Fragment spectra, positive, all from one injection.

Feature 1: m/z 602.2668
(602.2600, 1000) C31H40NO11+ (precursor)|(425.2211, 148)|(426.2271, 124) C25H32NO5+|(424.2117, 116) C25H30NO5+|(584.2458, 89) C31H38NO10+|(574.2620, 84) C30H40NO10+|(600.2493, 31)|(380.2287, 30)|(585.2509, 30)|(556.2642, 29)|(206.0438, 27) C10H8NO4+|(234.0412, 25) C11H8NO5+|(427.2257, 23)|(557.2588, 23)
-> Ion C31H40NO11+, likely [M+H]+ of C31H39NO11; structure open. Retention time: 2.9 min.

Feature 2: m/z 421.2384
(421.2339, 1000) C18H39NaO7P+ (precursor)|(321.1463, 661) C12H27NaO6P+|(221.0554, 121)|(322.1493, 110)|(203.0440, 33) C6H13NaO4P+|(146.9764, 21)
-> Tentatively Tri(butoxyethyl)phosphate, CCCCOCCOP(=O)(OCCOCCCC)OCCOCCCC (C18H39O7P, [M+Na]+). Likely class: Organic phosphoric acids and derivatives. Retention time: 3.4 min.
Structure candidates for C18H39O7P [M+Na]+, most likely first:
  Tri(butoxyethyl)phosphate, CCCCOCCOP(=O)(OCCOCCCC)OCCOCCCC 0.75
  something else 0.25

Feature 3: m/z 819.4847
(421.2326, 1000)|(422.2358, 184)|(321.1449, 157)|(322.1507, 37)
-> Tentative composition C36H78NaO14P2+. Retention time: 3.4 min.
Structure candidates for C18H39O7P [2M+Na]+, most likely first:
  Tri(butoxyethyl)phosphate, CCCCOCCOP(=O)(OCCOCCCC)OCCOCCCC 0.30
  something else 0.70

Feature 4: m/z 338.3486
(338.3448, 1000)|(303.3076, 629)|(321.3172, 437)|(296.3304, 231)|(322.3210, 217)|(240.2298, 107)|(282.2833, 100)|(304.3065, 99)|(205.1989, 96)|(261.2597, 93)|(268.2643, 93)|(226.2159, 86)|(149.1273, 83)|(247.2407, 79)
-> Neutral losses: H2O + NH3 to 303.3076, C4H8 to 282.2833. Retention time: 5.2 min.

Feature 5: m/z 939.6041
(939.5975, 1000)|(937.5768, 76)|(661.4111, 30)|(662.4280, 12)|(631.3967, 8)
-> Tentative composition C56H84NaO10+. Retention time: 5.2 min.

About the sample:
Source given for the study: Marine Actinomycetes
Instrument: micrOTOF-Q II
Study design: Butanol extracts of small-scale cultures of marine actinomycete strains from a culture collection were profiled by LC-MS. Each run is a different strain, so the dataset is a survey of strain chemistry and not a designed comparison.
Preparation in this study: Small-scale cultures in ISP2 medium extracted with butanol; analysed by LC-MS on a micrOTOF-Q II.
This injection: extract: butanol; medium: ISP2; material: culture extract; strain: CNY002
Study: 1000Actinomycetes-Butanol
